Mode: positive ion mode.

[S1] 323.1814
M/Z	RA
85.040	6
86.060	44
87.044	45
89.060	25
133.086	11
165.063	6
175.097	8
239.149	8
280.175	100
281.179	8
Precursor loses HNCO to 280.175. Low-mass fragments fit 133.086 C6H13O3+, 89.060 C4H9O2+, 87.044 C4H7O2+, 86.060 C4H8NO+, 85.040 C3H5N2O+. Ranked ion formulas (unconfirmed): C13H27N2O7+ 0.24. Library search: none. Retention time: 1.1 min.

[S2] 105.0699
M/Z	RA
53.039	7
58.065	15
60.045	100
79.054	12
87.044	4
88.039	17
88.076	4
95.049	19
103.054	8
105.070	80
Best ion formula, uncertain: C8H9+. A better scan would help confirm this. Much of the strong signal is not assigned to this ion. Retention time: 1.1 min.

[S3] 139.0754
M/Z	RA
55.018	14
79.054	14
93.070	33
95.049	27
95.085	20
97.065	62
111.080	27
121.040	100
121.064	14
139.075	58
Precursor loses CO to 111.080, C2H2O to 97.065, CO2 to 95.085, CH2O2 to 93.070. Composition C8H11O2+; not identified further. Possibly formed in the source. Estimated probability 1.00. Retention time: 1.1 min.

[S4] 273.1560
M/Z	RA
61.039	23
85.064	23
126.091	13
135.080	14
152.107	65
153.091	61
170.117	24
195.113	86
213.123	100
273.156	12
Low-mass fragments fit 170.117 C9H16NO2+, 152.107 C9H14NO+, 135.080 C9H11O+, 126.091 C7H12NO+. Ranked ion formulas (unconfirmed): C11H21N4O4+ 0.71. If right, neutral C11H20N4O4, [M+H]+. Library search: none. Retention time: 1.1 min.

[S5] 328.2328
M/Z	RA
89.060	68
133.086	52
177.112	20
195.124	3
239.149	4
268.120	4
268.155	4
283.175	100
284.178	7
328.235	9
Precursor loses C2H7N to 283.175. Tentatively CCOCCOCCOCCOCCOCCOCCO (C14H30O7, [M+NH4]+). Estimated probability 0.61. Retention time: 1.1 min.
Possible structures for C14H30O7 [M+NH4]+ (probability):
  CCOCCOCCOCCOCCOCCOCCO (61%)
  other (39%)

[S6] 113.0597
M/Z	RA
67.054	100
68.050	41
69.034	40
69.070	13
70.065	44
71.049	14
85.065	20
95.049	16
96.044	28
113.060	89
Precursor loses H2O to 95.049, CO to 85.065, C2H2O to 71.049, CH2O2 to 67.054. Low-mass fragments fit 95.049 C6H7O+, 85.065 C5H9O+, 69.034 C4H5O+, 68.050 C4H6N+, 67.054 C5H7+. Formula: undetermined. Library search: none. Retention time: 1.1 min.

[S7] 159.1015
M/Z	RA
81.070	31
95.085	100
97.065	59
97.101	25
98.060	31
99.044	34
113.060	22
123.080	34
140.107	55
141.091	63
Precursor loses H2O to 141.091, 2 H2O to 123.080, C2H6O to 113.060, CH2O2 + H2O to 95.085. Low-mass fragments fit 141.091 C8H13O2+, 99.044 C5H7O2+, 97.065 C6H9O+, 95.085 C7H11+, 81.070 C6H9+. Formula: undetermined. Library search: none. Retention time: 1.1 min.

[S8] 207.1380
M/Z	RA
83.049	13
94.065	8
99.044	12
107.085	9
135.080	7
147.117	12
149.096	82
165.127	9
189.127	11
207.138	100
Precursor loses H2O to 189.127, C2H2O to 165.127, C2H4O2 to 147.117. Best ion formula, uncertain: C13H19O2+. A better scan would help confirm this. Estimated probability 0.85. Retention time: 1.2 min.

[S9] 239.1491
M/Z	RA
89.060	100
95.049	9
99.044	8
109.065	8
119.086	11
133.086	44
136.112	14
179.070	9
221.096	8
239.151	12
C10H23O6+; most likely C10H22O6 as [M+H]+. No structure assigned. Estimated probability 0.79. Retention time: 1.2 min.
Possible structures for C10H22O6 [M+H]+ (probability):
  pentaethylene glycol, OCCOCCOCCOCCOCCO (42%)
  other (58%)

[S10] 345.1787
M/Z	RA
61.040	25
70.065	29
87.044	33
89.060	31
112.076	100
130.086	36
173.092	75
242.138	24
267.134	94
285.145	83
The ion at 173.092 would be the monomer if this is a proton-bound dimer. Low-mass fragments fit 173.092 C7H13N2O3+, 130.086 C6H12NO2+, 112.076 C6H10NO+, 89.060 C4H9O2+, 87.044 C4H7O2+. Formula: undetermined. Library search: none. Retention time: 1.2 min.

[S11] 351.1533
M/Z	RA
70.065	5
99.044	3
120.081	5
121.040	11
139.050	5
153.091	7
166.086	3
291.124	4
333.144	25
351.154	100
Ranked ion formulas (unconfirmed): C17H23N2O6+ 0.52. If right, neutral C17H22N2O6, [M+H]+. Assuming C17H23N2O6+: fragments: 333.144 C17H21N2O5+, 121.040 C6H5N2O+. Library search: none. Retention time: 1.2 min.

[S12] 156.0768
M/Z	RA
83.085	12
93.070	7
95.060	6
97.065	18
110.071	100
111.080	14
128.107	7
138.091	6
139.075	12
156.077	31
Precursor loses CH2O2 to 110.071. Main product ions: 110.071 C5H8N3+, 95.060 C5H7N2+. [M+H]+ of C6H9N3O2, probably histidine, NC(Cc1c[nH]cn1)C(=O)O. Estimated probability 0.76. Retention time: 1.2 min.
Possible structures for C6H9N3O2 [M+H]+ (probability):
  histidine, NC(Cc1c[nH]cn1)C(=O)O (76%)
  2-(2-amino-1H-imidazol-5-yl)propanoic acid, CC(C(=O)O)c1cnc(N)[nH]1 (4%)
  other (20%)

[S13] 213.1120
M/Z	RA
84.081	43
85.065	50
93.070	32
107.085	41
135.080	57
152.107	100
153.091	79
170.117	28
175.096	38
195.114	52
Precursor loses C2H4O2 to 153.091. Low-mass fragments fit 152.107 C9H14NO+, 135.080 C9H11O+, 107.085 C8H11+, 85.065 C5H9O+, 84.081 C5H10N+. Formula: undetermined. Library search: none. Retention time: 1.2 min.

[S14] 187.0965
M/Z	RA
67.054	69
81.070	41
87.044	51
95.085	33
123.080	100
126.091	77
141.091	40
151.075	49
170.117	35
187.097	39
Precursor loses 2 H2O to 151.075, CH2O2 to 141.091, CH2O2 + H2O to 123.080. C9H15O4+; most likely C9H14O4 as [M+H]+. No structure assigned. Estimated probability 0.87. Retention time: 1.3 min.

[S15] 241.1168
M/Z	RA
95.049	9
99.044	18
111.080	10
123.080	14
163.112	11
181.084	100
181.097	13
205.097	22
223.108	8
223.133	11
Precursor loses 2 H2O to 205.097. Low-mass fragments fit 163.112 C11H15O+, 123.080 C8H11O+, 111.080 C7H11O+, 99.044 C5H7O2+, 95.049 C6H7O+. Formula: undetermined. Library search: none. Retention time: 1.3 min.

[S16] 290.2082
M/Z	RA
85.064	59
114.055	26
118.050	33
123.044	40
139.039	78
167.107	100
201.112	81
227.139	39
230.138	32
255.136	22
Low-mass fragments fit 118.050 C4H8NO3+, 114.055 C5H8NO2+. Formula: undetermined. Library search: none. Retention time: 1.3 min.

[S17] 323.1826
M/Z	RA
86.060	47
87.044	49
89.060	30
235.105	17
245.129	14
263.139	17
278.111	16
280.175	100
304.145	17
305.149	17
Low-mass fragments fit 89.060 C4H9O2+, 87.044 C4H7O2+, 86.060 C4H8NO+. Formula: undetermined. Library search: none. Retention time: 1.3 min.

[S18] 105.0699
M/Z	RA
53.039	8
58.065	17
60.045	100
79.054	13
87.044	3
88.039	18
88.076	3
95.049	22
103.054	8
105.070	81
Best ion formula, uncertain: C8H9+. Much of the strong signal is not assigned to this ion. Retention time: 1.3 min.

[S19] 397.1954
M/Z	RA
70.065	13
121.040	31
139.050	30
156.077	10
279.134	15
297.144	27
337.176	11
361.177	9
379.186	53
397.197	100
Low-mass fragments fit 156.077 C6H10N3O2+, 139.050 C6H7N2O2+, 70.065 C4H8N+. Ranked ion formulas (unconfirmed): C19H29N2O7+ 0.35; C18H26N6NaO3+ 0.09. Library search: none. Retention time: 1.3 min.

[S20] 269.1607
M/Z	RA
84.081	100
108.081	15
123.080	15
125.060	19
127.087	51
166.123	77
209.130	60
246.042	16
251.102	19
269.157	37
Low-mass fragments fit 166.123 C10H16NO+, 127.087 C6H11N2O+, 123.080 C8H11O+, 108.081 C7H10N+, 84.081 C5H10N+. Formula: undetermined. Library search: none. Retention time: 1.4 min.

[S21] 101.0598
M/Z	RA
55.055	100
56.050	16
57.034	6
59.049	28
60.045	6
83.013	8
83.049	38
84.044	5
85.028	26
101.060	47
Precursor loses H2O to 83.049, C2H2O to 59.049, CH2O2 to 55.055. Main product ions: 85.028 C4H5O2+, 83.049 C5H7O+, 59.049 C3H7O+, 55.055 C4H7+. [M+H]+ of C5H8O2; a weak lead is 5-valerolactone, O=C1CCCCO1 or something close to it. Estimated probability 0.52. Retention time: 1.4 min.
Possible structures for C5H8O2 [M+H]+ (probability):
  5-valerolactone, O=C1CCCCO1 (27%)
  Gamma-Valerolactone, CC1CCC(=O)O1 (6%)
  4-pentenoic acid, C=CCCC(=O)O (4%)
  other (63%)

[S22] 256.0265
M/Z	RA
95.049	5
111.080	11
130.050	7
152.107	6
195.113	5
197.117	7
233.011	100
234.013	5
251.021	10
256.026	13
Reads as iron adduct ion (FeC9H14NO4+). Estimated probability 0.76. Retention time: 1.4 min.

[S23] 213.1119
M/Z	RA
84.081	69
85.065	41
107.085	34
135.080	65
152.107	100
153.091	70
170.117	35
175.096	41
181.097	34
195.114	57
Precursor loses C2H4O2 to 153.091. Low-mass fragments fit 152.107 C9H14NO+, 135.080 C9H11O+, 107.085 C8H11+, 85.065 C5H9O+, 84.081 C5H10N+. Formula: undetermined. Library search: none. Retention time: 1.4 min.

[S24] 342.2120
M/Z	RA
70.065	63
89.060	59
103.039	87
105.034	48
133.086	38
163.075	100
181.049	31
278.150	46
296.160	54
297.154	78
Precursor loses C2H7N to 297.154. Composition C14H32NO8+; not identified further. A better scan would help confirm this. Estimated probability 0.94. Retention time: 1.4 min.

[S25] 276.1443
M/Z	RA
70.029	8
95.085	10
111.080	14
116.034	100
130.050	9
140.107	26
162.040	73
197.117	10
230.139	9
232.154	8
C12H22NO6+; most likely C12H21NO6 as [M+H]+. No structure assigned. A better scan would help confirm this. Estimated probability 0.85. Retention time: 1.5 min.

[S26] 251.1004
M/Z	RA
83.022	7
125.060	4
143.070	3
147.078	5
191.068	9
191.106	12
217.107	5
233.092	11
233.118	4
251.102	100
C10H16N2NaO4+; most likely C10H16N2O4 as [M+Na]+. No structure assigned. This ion alone may not settle the call. Estimated probability 0.81. Retention time: 1.5 min.

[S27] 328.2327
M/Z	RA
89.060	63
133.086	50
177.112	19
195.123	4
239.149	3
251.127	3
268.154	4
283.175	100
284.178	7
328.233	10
Precursor loses C2H7N to 283.175. Tentatively CCOCCOCCOCCOCCOCCOCCO (C14H30O7, [M+NH4]+). Likely class: Organooxygen compounds. Estimated probability 0.62. Retention time: 1.5 min.
Possible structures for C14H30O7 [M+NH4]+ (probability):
  CCOCCOCCOCCOCCOCCOCCO (62%)
  other (38%)

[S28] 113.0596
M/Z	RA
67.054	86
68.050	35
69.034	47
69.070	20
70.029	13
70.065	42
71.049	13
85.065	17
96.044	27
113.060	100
Precursor loses CO to 85.065, C2H2O to 71.049, CO2 to 69.070, CH2O2 to 67.054. Low-mass fragments fit 85.065 C5H9O+, 69.070 C5H9+, 69.034 C4H5O+, 68.050 C4H6N+, 67.054 C5H7+. Formula: undetermined. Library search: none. Retention time: 1.5 min.

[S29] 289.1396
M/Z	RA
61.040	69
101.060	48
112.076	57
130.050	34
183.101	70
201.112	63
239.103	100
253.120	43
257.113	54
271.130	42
Precursor loses CH4O to 257.113, 2 H2O to 253.120. Fragment formulas: 239.103 C11H15N2O4+, 201.112 C10H17O4+, 183.101 C10H15O3+. C12H21N2O6+; most likely C12H20N2O6 as [M+H]+. No structure assigned. Estimated probability 0.77. Retention time: 1.5 min.

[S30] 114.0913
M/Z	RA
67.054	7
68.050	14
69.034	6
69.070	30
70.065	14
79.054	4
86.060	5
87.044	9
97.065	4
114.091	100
Precursor loses C2H4 to 86.060, CH3NO to 69.070, C2H7N to 69.034, C2H6O to 68.050. C6H12NO+; most likely C6H11NO as [M+H]+. No structure assigned. Estimated probability 0.75. Retention time: 1.5 min.
Possible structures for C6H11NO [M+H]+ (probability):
  Caprolactam, OC1=NCCCCC1 (37%)
  other (63%)

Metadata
Source given for the study: built environment
Mass spectrometer: Q Exactive
Sample: extract: 50% ethanol; setting: research building; surface location: door_handle_lab; method: C18 positive ESI Q Exactive Plus; material: metal surface swab
Study: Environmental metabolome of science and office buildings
